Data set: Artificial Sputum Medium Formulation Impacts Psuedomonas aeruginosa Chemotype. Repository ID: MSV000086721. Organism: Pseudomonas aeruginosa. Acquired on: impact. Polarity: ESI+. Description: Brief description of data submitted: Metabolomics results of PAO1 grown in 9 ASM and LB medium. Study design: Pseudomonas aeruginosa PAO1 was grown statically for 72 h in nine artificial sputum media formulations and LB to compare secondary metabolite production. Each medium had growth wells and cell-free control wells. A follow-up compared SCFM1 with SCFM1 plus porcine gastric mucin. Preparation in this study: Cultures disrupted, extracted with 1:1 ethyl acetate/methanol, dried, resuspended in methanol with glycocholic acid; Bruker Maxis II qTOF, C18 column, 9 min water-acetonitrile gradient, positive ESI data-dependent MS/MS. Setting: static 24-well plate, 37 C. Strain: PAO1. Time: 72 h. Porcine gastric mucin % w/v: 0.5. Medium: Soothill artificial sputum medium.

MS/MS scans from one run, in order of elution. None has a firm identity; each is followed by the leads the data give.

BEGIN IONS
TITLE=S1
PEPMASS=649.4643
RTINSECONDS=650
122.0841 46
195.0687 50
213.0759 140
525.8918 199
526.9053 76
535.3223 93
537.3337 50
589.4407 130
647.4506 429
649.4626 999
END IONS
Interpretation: Mass differences fit C2H4O2 to 589.4407. Formula: undetermined. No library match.

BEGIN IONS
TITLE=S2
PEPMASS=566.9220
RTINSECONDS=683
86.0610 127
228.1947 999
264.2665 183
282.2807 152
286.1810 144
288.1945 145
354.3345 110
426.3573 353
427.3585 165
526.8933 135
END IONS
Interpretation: Fragments with one fitting formula: 86.0610 C4H8NO+. Formula: undetermined. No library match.

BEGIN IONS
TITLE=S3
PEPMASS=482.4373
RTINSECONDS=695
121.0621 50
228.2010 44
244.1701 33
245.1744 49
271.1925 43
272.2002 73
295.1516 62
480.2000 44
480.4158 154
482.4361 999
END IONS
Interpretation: Formula: undetermined. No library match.

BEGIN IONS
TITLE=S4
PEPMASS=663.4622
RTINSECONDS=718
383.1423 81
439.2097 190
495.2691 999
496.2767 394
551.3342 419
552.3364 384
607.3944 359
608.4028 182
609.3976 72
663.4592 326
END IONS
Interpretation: Formula candidates: C42H63O6+, score 0.09. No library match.
